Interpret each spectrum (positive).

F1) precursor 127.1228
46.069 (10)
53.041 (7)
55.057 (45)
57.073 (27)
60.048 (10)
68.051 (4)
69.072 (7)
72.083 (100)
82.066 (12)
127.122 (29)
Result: Tentative composition C7H15N2+. This scan alone may not settle the call. Some main peaks are unassigned, so the spectrum may be mixed. RT 11.7 min.

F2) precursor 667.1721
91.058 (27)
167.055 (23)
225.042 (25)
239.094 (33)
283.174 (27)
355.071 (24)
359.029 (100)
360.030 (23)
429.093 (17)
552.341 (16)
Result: Reads as siloxane background ion. This scan alone may not settle the call. RT 11.8 min.

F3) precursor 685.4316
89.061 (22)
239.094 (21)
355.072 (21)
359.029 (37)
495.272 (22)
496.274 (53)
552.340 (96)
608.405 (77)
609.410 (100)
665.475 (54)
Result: Tentative composition C42H63NaO4P+. Another ion of the same compound would help confirm this. RT 11.9 min.

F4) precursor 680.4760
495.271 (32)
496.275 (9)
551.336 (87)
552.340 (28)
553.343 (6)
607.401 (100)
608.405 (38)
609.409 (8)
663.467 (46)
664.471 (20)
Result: Tentative composition C42H67NO4P+. This scan alone may not settle the call. Some main peaks are unassigned, so the spectrum may be mixed. RT 11.9 min.

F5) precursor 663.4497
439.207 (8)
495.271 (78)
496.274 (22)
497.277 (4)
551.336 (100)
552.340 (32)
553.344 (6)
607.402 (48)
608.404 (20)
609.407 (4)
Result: Tentative composition C42H64O4P+. Another ion of the same compound would help confirm this. Some main peaks are unassigned, so the spectrum may be mixed. RT 12.0 min.

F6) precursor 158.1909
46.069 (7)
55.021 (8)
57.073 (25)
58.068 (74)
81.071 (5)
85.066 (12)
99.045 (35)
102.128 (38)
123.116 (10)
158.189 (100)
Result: Composition C10H24N+; not identified further. This scan alone may not settle the call. RT 12.2 min.

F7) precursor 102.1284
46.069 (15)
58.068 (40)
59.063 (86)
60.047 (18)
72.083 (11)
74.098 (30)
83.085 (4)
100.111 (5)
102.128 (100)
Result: Mass differences fit C2H4 to 74.098. By mass alone: 100.111 C6H14N+. RT 12.3 min.

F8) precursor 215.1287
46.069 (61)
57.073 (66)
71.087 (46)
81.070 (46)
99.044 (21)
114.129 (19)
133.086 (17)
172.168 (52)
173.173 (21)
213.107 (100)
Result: By mass alone: 81.070 C6H9+, 71.087 C5H11+. RT 12.7 min.

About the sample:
Species: Taonia atomaria
Mass spectrometer: LCMS-qTOF
Study design: Surface metabolites of the brown alga Taonia atomaria were extracted by a brief methanol dip as part of the EMBRC-France EMPREINTES project.
Preparation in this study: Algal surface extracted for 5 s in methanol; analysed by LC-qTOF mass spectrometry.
Sample: material: algal surface extract; extract: methanol, 5 s surface dip
Dataset: Taonia atomaria EMPREINTES project
